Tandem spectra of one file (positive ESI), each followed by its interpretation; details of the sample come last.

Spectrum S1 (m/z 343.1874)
81.0701:8[C6H9+] 83.0856:40[C6H11+] 89.0595:10[C4H9O2+] 93.0700:11[C7H9+] 95.0855:15[C7H11+] 97.1012:5[C7H13+] 98.9841:100[H4O4P+] 99.0441:5[C5H7O2+] 101.0960:39[C6H13O+] 105.0698:7[C8H9+] 107.0855:10[C8H11+] 109.0647:5[C7H9O+] 109.1012:12[C8H13+] 119.0854:9[C9H11+] 121.1010:8[C9H13+] 124.9998:26[C2H6O4P+] 125.0960:9[C8H13O+] 131.0859:5[C10H11+] 133.1010:7[C10H13+] 135.1168:7[C10H15+] 143.0103:75[C2H8O5P+] 145.1009:10[C11H13+] 147.1170:6[C11H15+] 149.0959:5[C10H13O+] 159.1166:11[C12H15+] 163.1111:6[C11H15O+] 169.0259:5[C4H10O5P+] 171.1169:7[C13H15+] 173.1325:7[C13H17+] 187.0367:6[C4H12O6P+] 199.0730:18[C6H16O5P+] 201.1638:6 215.1797:9 243.0992:62[C8H20O6P+] 285.1464:5[C11H26O6P+ loss of C3H6O] 343.1881:21[C14H32O7P+ (precursor)]
Tentatively bis(2-butoxyethyl) 2-hydroxyethyl phosphate, CCCCOCCOP(=O)(OCCO)OCCOCCCC (C14H31O7P, [M+H]+). Likely class: Organic phosphoric acids and derivatives. Retention time: 267 s.
Chance of each structure for C14H31O7P [M+H]+: bis(2-butoxyethyl) 2-hydroxyethyl phosphate, CCCCOCCOP(=O)(OCCO)OCCOCCCC, p=0.59; CCCCOCCOCCOP(=O)(O)OCCOCCCC (in silico), p=0.05; other, p=0.36

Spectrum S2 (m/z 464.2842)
79.0542:9[C6H7+] 81.0701:26[C6H9+] 83.0492:10[C5H7O+] 83.0856:14[C6H11+] 89.0596:7[C4H9O2+] 93.0698:25[C7H9+] 95.0488:9[C6H7O+] 95.0854:9[C7H11+] 97.0648:9[C6H9O+] 97.1013:50[C7H13+] 99.0440:7[C5H7O2+] 101.0597:8[C5H9O2+] 107.0854:24[C8H11+] 109.0650:10[C7H9O+] 109.1016:7[C8H13+] 119.0854:12[C9H11+] 121.1013:51[C9H13+] 123.0802:12[C8H11O+] 125.0959:62[C8H13O+] 133.1011:7[C10H13+] 135.0804:13[C9H11O+] 139.1116:66[C9H15O+] 143.1060:7[C8H15O2+] 149.0956:14[C10H13O+] 153.0908:12[C9H13O2+] 171.1014:15[C9H15O3+] 185.1172:12[C10H17O3+] 189.1121:71[C9H17O4+] 189.1275:11[C13H17O+] 203.1274:69[C10H19O4+] 227.1273:70[C12H19O4+] 241.1432:94[C13H21O4+] 245.1387:100[C12H21O5+] 259.1543:80[C13H23O5+] 411.2379:38[C22H35O7+ loss of 2 H2O + NH3] 429.2481:71[C22H37O8+ loss of H2O + NH3]
Tentative composition C22H42NO9+. Retention time: 271 s.

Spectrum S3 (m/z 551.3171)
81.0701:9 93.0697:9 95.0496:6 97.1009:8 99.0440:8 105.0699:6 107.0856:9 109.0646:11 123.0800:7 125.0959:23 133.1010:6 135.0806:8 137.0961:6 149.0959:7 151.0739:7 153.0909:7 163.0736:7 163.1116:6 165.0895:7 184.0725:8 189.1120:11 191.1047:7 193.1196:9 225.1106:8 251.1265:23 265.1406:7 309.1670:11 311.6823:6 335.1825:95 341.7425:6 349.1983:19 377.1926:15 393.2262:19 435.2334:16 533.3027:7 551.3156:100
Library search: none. Ranked ion formulas (unconfirmed): C28H48NaO9+ (score 0.08, explains 94%). Fragments with one fitting formula: 163.1116 C11H15O+, 149.0959 C10H13O+, 137.0961 C9H13O+, 135.0806 C9H11O+, 133.1010 C10H13+, 125.0959 C8H13O+, 109.0646 C7H9O+, 107.0856 C8H11+, 105.0699 C8H9+, 99.0440 C5H7O2+, 97.1009 C7H13+, 95.0496 C6H7O+, 93.0697 C7H9+, 81.0701 C6H9+. Retention time: 271 s.

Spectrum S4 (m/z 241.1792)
79.0546:29[C6H7+] 81.0700:34[C6H9+] 83.0492:12[C5H7O+] 83.0855:10[C6H11+] 91.0544:12[C7H7+] 93.0699:36[C7H9+] 95.0492:10[C6H7O+] 95.0855:27[C7H11+] 97.0645:12[C6H9O+] 97.1015:10[C7H13+] 99.0440:15[C5H7O2+] 99.0803:27[C6H11O+] 105.0699:14[C8H9+] 107.0494:12[C7H7O+] 107.0857:69[C8H11+] 109.0644:10[C7H9O+] 119.0854:12[C9H11+] 121.1013:54[C9H13+] 123.1170:10[C9H15+] 125.0960:52[C8H13O+] 131.0854:49[C10H11+] 145.1009:12[C11H13+ loss of C3H12O3] 149.0961:100 157.1011:14[C12H13+ loss of C2H12O3] 159.1173:13[C12H15+ loss of C2H10O3] 163.1124:12[C11H15O+ loss of C3H10O2] 167.1066:16[C10H15O2+ loss of C4H10O] 171.1170:18[C13H15+ loss of CH10O3] 177.0912:13 181.1231:10[C11H17O2+ loss of C3H8O] 185.1324:19 195.1012:10 199.1485:16 213.1123:68 223.1317:8 223.1685:16[C14H23O2+ loss of H2O]
C14H25O3+; most likely C14H24O3 as [M+H]+. No structure assigned. This scan alone may not settle the call. Retention time: 272 s.

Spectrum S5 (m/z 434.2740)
79.0543:3 81.0701:9[C6H9+] 83.0857:13[C6H11+] 85.0650:2 91.0541:5[C7H7+] 93.0698:6[C7H9+] 95.0855:8[C7H11+] 97.0646:2 97.1012:43[C7H13+] 107.0854:12[C8H11+] 109.1012:75[C8H13+] 111.0805:4[C7H11O+] 119.0856:7[C9H11+] 123.0805:3 125.0961:63[C8H13O+] 127.1116:2 135.0804:8[C9H11O+] 137.0958:6[C9H13O+] 143.1065:7[C8H15O2+] 153.0910:8[C9H13O2+] 155.1065:14[C9H15O2+] 171.1015:12[C9H15O3+] 173.1170:32[C9H17O3+] 189.1121:69[C9H17O4+] 200.0726:2 227.1278:100[C12H19O4+] 229.1435:77[C12H21O4+] 229.1666:2 245.1384:75[C12H21O5+] 298.7955:2 336.1850:4 399.1852:4 399.2378:75[C21H35O7+ loss of H2O + NH3] 416.2486:3
C21H40NO8+; most likely C21H36O8 as [M+NH4]+. No structure assigned. Retention time: 274 s.

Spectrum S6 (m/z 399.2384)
79.0544:9[C6H7+] 81.0700:19[C6H9+] 83.0856:26[C6H11+] 85.0649:5[C5H9O+] 91.0541:8[C7H7+] 93.0699:9[C7H9+] 95.0854:12[C7H11+] 97.1012:71[C7H13+] 99.0439:6[C5H7O2+] 101.0598:3 105.0697:4 107.0854:25[C8H11+] 109.0646:2 109.1012:100[C8H13+] 111.0805:7[C7H11O+] 113.0594:3 119.0856:11[C9H11+] 125.0961:81[C8H13O+] 133.1006:4 135.0805:9[C9H11O+] 137.0960:8[C9H13O+] 143.1068:6[C8H15O2+] 149.0973:2 153.0911:6[C9H13O2+] 155.1066:8[C9H15O2+] 155.1647:2 157.1012:2 171.1016:10[C9H15O3+] 173.1175:14[C9H17O3+] 175.1116:2 185.0957:4[C13H13O+] 189.1122:49[C9H17O4+] 193.1217:2 227.1278:24[C12H19O4+] 312.3498:2 399.2384:64[C21H35O7+ (precursor)]
C21H35O7+; most likely C21H34O7 as [M+H]+. No structure assigned. Retention time: 275 s.

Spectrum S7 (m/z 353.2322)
79.0544:12[C6H7+] 81.0700:30[C6H9+] 83.0855:9[C6H11+] 91.0541:10[C7H7+] 93.0700:29[C7H9+] 95.0493:10[C6H7O+] 95.0856:35[C7H11+] 97.0647:16[C6H9O+] 99.0439:11[C5H7O2+] 105.0698:16[C8H9+] 107.0854:31[C8H11+] 109.0646:14[C7H9O+] 109.1012:25[C8H13+] 111.0804:19[C7H11O+] 119.0855:13[C9H11+] 121.1012:17[C9H13+] 123.0801:17[C8H11O+] 125.0958:20[C8H13O+] 127.1117:11[C8H15O+] 131.0854:12[C10H11+] 133.1010:16[C10H13+] 135.0806:12[C9H11O+] 135.1164:11[C10H15+] 139.0753:11[C8H11O2+] 145.1010:15[C11H13+] 147.1167:15[C11H15+] 149.0960:9[C10H13O+] 151.1120:16[C10H15O+] 159.1167:12[C12H15+] 161.1323:11[C12H17+] 163.1114:12[C11H15O+] 167.1066:14[C10H15O2+] 173.1326:18[C13H17+] 195.1011:10[C11H15O3+] 317.2109:10[C20H29O3+ loss of 2 H2O] 353.2305:100[C20H33O5+ (precursor)]
Composition C20H33O5+; not identified further. This scan alone may not settle the call. Retention time: 276 s.

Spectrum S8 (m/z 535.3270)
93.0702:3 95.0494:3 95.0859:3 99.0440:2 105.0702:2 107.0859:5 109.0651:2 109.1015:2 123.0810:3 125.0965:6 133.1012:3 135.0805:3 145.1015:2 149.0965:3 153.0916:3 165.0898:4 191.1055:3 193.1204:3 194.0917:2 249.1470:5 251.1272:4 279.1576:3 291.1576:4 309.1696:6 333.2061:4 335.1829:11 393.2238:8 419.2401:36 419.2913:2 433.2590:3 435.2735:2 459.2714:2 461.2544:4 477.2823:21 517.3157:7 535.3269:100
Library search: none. No formula scored well. Neutral losses: H2O to 517.3157. Fragments with one fitting formula: 153.0916 C9H13O2+, 149.0965 C10H13O+, 145.1015 C11H13+, 135.0805 C9H11O+, 133.1012 C10H13+, 125.0965 C8H13O+, 123.0810 C8H11O+, 109.1015 C8H13+, 109.0651 C7H9O+, 107.0859 C8H11+, 105.0702 C8H9+, 99.0440 C5H7O2+, 95.0859 C7H11+, 95.0494 C6H7O+, 93.0702 C7H9+. Retention time: 277 s.

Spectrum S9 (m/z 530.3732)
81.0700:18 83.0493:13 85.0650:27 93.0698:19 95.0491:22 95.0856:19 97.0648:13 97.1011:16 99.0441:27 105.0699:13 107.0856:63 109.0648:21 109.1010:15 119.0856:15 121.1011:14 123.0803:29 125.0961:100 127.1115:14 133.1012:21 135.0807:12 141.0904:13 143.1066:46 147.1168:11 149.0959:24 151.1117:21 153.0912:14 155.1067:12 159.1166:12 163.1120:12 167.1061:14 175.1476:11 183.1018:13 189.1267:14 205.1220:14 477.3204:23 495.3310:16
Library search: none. No formula scored well. Fragments with one fitting formula: 163.1120 C11H15O+, 159.1166 C12H15+, 155.1067 C9H15O2+, 151.1117 C10H15O+, 149.0959 C10H13O+, 147.1168 C11H15+, 143.1066 C8H15O2+, 135.0807 C9H11O+, 133.1012 C10H13+, 127.1115 C8H15O+, 125.0961 C8H13O+, 123.0803 C8H11O+, 121.1011 C9H13+, 119.0856 C9H11+, 109.1010 C8H13+, 109.0648 C7H9O+, 107.0856 C8H11+, 105.0699 C8H9+, 99.0441 C5H7O2+, 97.1011 C7H13+, 97.0648 C6H9O+, 95.0856 C7H11+, 95.0491 C6H7O+, 93.0698 C7H9+, 85.0650 C5H9O+, 83.0493 C5H7O+, 81.0700 C6H9+. Retention time: 279 s.

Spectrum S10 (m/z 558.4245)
81.0700:5[C6H9+] 83.0494:4[C5H7O+] 83.0858:3 85.0650:3 89.0596:3 93.0697:5[C7H9+] 95.0491:3 95.0855:3 97.0649:6[C6H9O+] 99.0439:4 99.0806:6[C6H11O+] 101.0960:5[C6H13O+] 105.0698:4 107.0855:8[C8H11+] 109.0649:4 109.1011:7[C8H13+] 111.0803:3 115.0754:15[C6H11O2+] 117.0909:100[C6H13O2+] 119.0856:4 121.1012:3 123.0806:4 125.0959:13[C8H13O+] 127.1117:4 135.0803:4 143.1064:7[C8H15O2+] 145.1013:3 149.0963:6[C10H13O+] 153.0909:5[C9H13O2+] 157.1016:3 163.1121:4[C11H15O+] 165.0915:3 175.1326:36[C9H19O3+] 191.1066:3 193.1205:3 233.1742:13[C12H25O4+]
Likely PPG (9), CC(O)COC(C)COC(C)COC(C)COC(C)COC(C)COC(C)COC(C)COC(C)CO (C27H56O10, [M+NH4]+). Retention time: 279 s.
Chance of each structure for C27H56O10 [M+NH4]+: PPG (9), CC(O)COC(C)COC(C)COC(C)COC(C)COC(C)COC(C)COC(C)COC(C)CO, p=0.81; other, p=0.19

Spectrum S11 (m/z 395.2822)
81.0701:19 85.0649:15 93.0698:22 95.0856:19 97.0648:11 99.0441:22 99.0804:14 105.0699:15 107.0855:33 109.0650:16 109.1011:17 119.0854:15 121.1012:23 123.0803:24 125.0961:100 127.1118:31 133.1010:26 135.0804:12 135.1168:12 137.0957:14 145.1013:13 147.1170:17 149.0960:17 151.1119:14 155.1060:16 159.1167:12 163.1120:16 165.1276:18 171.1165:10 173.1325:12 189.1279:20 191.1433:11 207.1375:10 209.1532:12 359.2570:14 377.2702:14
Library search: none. Ranked ion formulas (unconfirmed): C20H43O5S+ (score 0.59, explains 100%). If right, neutral C20H42O5S, [M+H]+. Assuming C20H43O5S+: main product ions: 377.2702 C20H41O4S+, 209.1532 C13H21O2+, 207.1375 C13H19O2+, 191.1433 C13H19O+, 189.1279 C13H17O+, 173.1325 C13H17+, 171.1165 C13H15+, 165.1276 C11H17O+, 163.1120 C11H15O+, 159.1167 C12H15+, 155.1060 C9H15O2+, 151.1119 C10H15O+, 149.0960 C10H13O+, 147.1170 C11H15+, 145.1013 C11H13+, 137.0957 C9H13O+, 135.1168 C10H15+, 135.0804 C9H11O+, 133.1010 C10H13+, 127.1118 C8H15O+, 125.0961 C8H13O+, 123.0803 C8H11O+, 121.1012 C9H13+, 119.0854 C9H11+, 109.1011 C8H13+, 109.0650 C7H9O+, 107.0855 C8H11+, 105.0699 C8H9+, 99.0804 C6H11O+, 99.0441 C5H7O2+, 97.0648 C6H9O+, 95.0856 C7H11+, 93.0698 C7H9+, 85.0649 C5H9O+, 81.0701 C6H9+. Retention time: 280 s.

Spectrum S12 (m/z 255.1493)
106.0650:2 134.0600:85[C8H8NO+] 148.0756:58[C9H10NO+] 196.0755:4[C13H10NO+ loss of C3H9N] 210.0912:2 223.1228:2 239.1176:4[C15H15N2O+ loss of CH4] 240.1256:26[C15H16N2O+•] 255.1492:100[C16H19N2O+ (precursor)]
Tentatively N,N-dimethyl-4-[4-(methylamino)benzoyl]aniline, CNc1ccc(C(=O)c2ccc(N(C)C)cc2)cc1 (C16H18N2O, [M+H]+). Likely class: Benzene and substituted derivatives. Retention time: 280 s.
Chance of each structure for C16H18N2O [M+H]+: N,N-dimethyl-4-[4-(methylamino)benzoyl]aniline, CNc1ccc(C(=O)c2ccc(N(C)C)cc2)cc1, p=0.64; other, p=0.36

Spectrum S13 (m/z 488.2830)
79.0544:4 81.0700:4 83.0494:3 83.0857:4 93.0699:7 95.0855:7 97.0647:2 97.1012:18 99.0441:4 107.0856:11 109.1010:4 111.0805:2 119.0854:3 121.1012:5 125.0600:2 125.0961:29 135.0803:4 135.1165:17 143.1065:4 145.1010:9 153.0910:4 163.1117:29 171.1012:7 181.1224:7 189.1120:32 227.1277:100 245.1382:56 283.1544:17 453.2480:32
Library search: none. Ranked ion formulas (unconfirmed): C24H42NO9+ (score 0.21, explains 100%). Fragments with one fitting formula: 163.1117 C11H15O+, 145.1010 C11H13+, 135.1165 C10H15+, 125.0961 C8H13O+, 107.0856 C8H11+, 97.1012 C7H13+, 95.0855 C7H11+, 93.0699 C7H9+. Retention time: 281 s.

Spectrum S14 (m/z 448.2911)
79.0545:8[C6H7+] 81.0660:5 81.0698:30[C6H9+] 83.0492:33[C5H7O+] 83.0857:16[C6H11+] 93.0699:14[C7H9+] 97.1012:41[C7H13+] 99.0440:11[C5H7O2+] 101.0599:11[C5H9O2+] 105.0702:6[C8H9+] 107.0852:17[C8H11+] 109.0648:12[C7H9O+] 109.1012:12[C8H13+] 111.0803:9[C7H11O+] 119.0854:9[C9H11+] 123.0802:7[C8H11O+] 123.1166:45[C9H15+] 125.0961:59[C8H13O+] 133.1012:22[C10H13+] 135.0804:13[C9H11O+] 143.1060:7[C8H15O2+] 151.1118:7[C10H15O+] 156.1305:6 167.1062:5[C10H15O2+] 171.1012:8[C9H15O3+] 172.9727:6 187.1327:36[C10H19O3+] 189.1120:69[C9H17O4+] 227.1278:100[C12H19O4+] 243.1586:42[C13H23O4+] 245.1382:91[C12H21O5+] 351.8766:8 413.2531:61[C22H37O7+ loss of H2O + NH3]
Tentative composition C22H42NO8+. Retention time: 281 s.

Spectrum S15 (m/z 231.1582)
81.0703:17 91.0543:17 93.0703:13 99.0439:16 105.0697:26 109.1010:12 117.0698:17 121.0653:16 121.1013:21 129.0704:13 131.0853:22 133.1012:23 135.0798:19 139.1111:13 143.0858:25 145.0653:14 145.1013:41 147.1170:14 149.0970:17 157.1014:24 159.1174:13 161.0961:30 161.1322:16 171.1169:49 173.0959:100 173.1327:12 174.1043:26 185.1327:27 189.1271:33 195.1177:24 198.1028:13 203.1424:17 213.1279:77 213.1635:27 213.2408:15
Tentative composition C12H23O4+. This scan alone may not settle the call. Retention time: 283 s.

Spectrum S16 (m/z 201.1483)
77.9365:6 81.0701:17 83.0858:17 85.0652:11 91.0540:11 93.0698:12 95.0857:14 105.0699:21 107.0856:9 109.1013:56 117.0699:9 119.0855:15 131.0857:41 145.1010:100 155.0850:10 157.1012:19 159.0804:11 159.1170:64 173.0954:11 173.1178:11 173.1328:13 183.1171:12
Composition C11H21O3+; not identified further. This scan alone may not settle the call. Retention time: 285 s.

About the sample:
Source given for the study: Homo sapiens
Mass spectrometer: Q Exactive
Preparation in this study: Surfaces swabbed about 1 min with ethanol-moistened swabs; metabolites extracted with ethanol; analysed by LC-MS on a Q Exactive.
Extract: ethanol
Setting: house
Material: surface swab
Dataset: Homechem LCMS data
Tags: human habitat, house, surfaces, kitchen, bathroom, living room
